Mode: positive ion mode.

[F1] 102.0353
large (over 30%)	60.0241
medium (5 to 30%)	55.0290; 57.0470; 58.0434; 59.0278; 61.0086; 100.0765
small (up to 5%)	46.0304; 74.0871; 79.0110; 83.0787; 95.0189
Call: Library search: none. No confident formula. Eluted at 6.9 min.

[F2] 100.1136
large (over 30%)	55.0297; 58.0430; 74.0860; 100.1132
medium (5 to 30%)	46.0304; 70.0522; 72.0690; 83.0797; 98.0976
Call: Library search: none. No confident formula. Low-mass fragments fit 98.0976 C6H12N+. Eluted at 15.4 min.

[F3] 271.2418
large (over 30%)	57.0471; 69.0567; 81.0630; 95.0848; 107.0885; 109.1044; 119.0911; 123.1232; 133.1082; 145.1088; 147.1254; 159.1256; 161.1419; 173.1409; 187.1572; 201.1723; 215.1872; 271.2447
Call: Tentative composition C20H31+. A better scan would help confirm this. Some main peaks are unassigned, so the spectrum may be mixed. Eluted at 8.2 min.

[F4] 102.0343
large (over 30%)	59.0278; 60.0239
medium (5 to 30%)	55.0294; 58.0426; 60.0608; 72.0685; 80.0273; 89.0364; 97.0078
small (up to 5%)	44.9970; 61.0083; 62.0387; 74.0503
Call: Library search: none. No confident formula. Losses from the precursor: C2H2O to 60.0239. Eluted at 5.3 min.

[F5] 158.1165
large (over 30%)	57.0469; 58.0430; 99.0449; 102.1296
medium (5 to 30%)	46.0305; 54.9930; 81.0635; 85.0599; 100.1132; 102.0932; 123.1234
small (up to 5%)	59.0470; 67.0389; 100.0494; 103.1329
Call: Composition C8H16NO2+; not identified further. Some main peaks are unassigned, so the spectrum may be mixed. Eluted at 14.5 min.

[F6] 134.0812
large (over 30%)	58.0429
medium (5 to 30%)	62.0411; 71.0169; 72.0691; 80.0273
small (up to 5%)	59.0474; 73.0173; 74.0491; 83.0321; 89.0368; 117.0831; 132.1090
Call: Tentative composition C5H12NO3+. A better scan would help confirm this. Some main peaks are unassigned, so the spectrum may be mixed. Eluted at 0.7 min.

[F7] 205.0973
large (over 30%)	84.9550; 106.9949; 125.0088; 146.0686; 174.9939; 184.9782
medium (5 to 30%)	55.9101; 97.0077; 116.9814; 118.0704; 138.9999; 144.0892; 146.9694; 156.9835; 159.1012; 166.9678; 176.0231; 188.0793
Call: Ion C11H13N2O2+, likely [M+H]+ of C11H12N2O2; structure open. Some main peaks are unassigned, so the spectrum may be mixed. Eluted at 2.0 min.

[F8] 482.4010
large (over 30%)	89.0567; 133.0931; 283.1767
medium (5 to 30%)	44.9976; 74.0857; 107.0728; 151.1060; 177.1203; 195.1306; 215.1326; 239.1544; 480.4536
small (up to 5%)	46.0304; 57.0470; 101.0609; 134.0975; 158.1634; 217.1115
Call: Tentative composition C25H56NO7+. A better scan would help confirm this. Eluted at 12.8 min.

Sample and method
Organism: Taonia atomaria
Acquired on: LCMS-qTOF
Preparation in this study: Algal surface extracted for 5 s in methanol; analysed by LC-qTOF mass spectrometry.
Material: algal surface extract
Extract: methanol, 5 s surface dip
Dataset: Taonia atomaria EMPREINTES project
MassIVE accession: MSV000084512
